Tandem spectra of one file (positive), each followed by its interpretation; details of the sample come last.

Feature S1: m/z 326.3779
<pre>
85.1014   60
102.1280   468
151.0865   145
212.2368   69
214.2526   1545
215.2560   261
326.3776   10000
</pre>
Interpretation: Best ion formula, uncertain: C22H48N+. Eluted at 379 s.
Fragment ions: 102.1280: C6H16N+; 212.2368: C14H30N+; 214.2526: C14H32N+; 326.3776: C22H48N+ precursor

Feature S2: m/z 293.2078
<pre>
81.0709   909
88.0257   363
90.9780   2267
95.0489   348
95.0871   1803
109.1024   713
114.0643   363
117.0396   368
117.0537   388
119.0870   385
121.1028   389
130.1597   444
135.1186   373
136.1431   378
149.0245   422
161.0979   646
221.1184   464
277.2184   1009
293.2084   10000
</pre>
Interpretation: Fragments with one fitting formula: 135.1186 C10H15+, 130.1597 C8H20N+, 121.1028 C9H13+, 117.0537 C5H9O3+, 109.1024 C8H13+, 95.0871 C7H11+, 81.0709 C6H9+. Eluted at 380 s.

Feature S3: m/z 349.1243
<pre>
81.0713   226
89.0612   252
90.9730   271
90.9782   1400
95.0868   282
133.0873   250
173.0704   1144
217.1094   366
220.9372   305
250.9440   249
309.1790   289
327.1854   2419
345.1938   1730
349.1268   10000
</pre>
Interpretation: Fragments with one fitting formula: 95.0868 C7H11+, 89.0612 C4H9O2+, 81.0713 C6H9+. Eluted at 381 s.

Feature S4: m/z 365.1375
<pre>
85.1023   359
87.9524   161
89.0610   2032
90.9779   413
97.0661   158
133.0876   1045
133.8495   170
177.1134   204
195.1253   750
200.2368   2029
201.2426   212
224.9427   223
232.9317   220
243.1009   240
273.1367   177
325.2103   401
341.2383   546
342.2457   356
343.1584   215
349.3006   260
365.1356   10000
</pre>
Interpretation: Composition C20H22NaO5+; not identified further. Another ion of the same compound would help confirm this. Eluted at 383 s.

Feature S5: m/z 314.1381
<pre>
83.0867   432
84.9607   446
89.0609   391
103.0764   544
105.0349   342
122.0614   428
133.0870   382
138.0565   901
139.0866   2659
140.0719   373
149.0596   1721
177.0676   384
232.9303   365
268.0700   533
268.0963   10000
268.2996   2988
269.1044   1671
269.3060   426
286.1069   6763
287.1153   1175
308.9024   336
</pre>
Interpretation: Likely Coumarin 314, CCOC(=O)c1cc2cc3c4c(c2oc1=O)CCCN4CCC3 (C18H19NO4, [M+H]+). Eluted at 384 s.
Ranked candidates for C18H19NO4 [M+H]+: Coumarin 314, CCOC(=O)c1cc2cc3c4c(c2oc1=O)CCCN4CCC3, p=0.71; not listed, p=0.29
Fragment ions: 83.0867: C6H11+; 103.0764: C5H11O2+; 122.0614: C7H8NO+; 138.0565: C7H8NO2+; 149.0596: C9H9O2+; 268.0963: C16H14NO3+ (loss of C2H6O); 286.1069: C16H16NO4+ (loss of C2H4)

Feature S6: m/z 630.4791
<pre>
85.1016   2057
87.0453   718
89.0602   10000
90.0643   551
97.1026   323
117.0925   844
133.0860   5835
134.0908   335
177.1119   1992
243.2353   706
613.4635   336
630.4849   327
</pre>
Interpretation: [M+NH4]+ of C31H64O11; a weak lead is CCCCCCCCCCCOCCOCCOCCOCCOCCOCCOCCOCCOCCOCCO or something close to it. Eluted at 385 s.
Ranked candidates for C31H64O11 [M+NH4]+: CCCCCCCCCCCOCCOCCOCCOCCOCCOCCOCCOCCOCCOCCO, p=0.58; not listed, p=0.42
Fragment ions: 85.1016: C6H13+; 87.0453: C4H7O2+; 89.0602: C4H9O2+; 117.0925: C6H13O2+; 133.0860: C6H13O3+; 177.1119: C8H17O4+; 243.2353: C15H31O2+; 630.4849: C31H68NO11+ precursor

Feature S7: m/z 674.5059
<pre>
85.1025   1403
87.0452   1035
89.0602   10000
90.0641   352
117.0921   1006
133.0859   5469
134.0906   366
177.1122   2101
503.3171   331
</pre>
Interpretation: [M+NH4]+ of C33H68O12; a weak lead is CCCCCCCCCCCOCCOCCOCCOCCOCCOCCOCCOCCOCCOCCOCCO or something close to it. Eluted at 386 s.
Ranked candidates for C33H68O12 [M+NH4]+: CCCCCCCCCCCOCCOCCOCCOCCOCCOCCOCCOCCOCCOCCOCCO, p=0.61; not listed, p=0.39
Fragment ions: 85.1025: C6H13+; 87.0452: C4H7O2+; 89.0602: C4H9O2+; 117.0921: C6H13O2+; 133.0859: C6H13O3+; 177.1122: C8H17O4+

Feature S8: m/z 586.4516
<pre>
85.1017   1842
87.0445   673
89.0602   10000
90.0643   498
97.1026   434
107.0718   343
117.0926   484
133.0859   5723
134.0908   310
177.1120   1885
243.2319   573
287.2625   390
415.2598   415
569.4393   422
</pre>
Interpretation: Likely CCCCCCCCCCCOCCOCCOCCOCCOCCOCCOCCOCCOCCO or a close isomer (C29H60O10, [M+NH4]+). Eluted at 386 s.
Ranked candidates for C29H60O10 [M+NH4]+: CCCCCCCCCCCOCCOCCOCCOCCOCCOCCOCCOCCOCCO, p=0.70; not listed, p=0.30
Fragment ions: 85.1017: C6H13+; 87.0445: C4H7O2+; 89.0602: C4H9O2+; 97.1026: C7H13+; 117.0926: C6H13O2+; 133.0859: C6H13O3+; 177.1120: C8H17O4+; 243.2319: C15H31O2+; 415.2598: C18H39O10+

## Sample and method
Mass spectrometer: Q Exactive
Preparation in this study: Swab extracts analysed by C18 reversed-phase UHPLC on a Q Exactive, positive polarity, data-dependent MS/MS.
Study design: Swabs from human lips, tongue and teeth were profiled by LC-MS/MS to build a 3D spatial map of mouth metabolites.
Run type: standard
Method: C18 RP-UHPLC, Q Exactive, positive mode
Study: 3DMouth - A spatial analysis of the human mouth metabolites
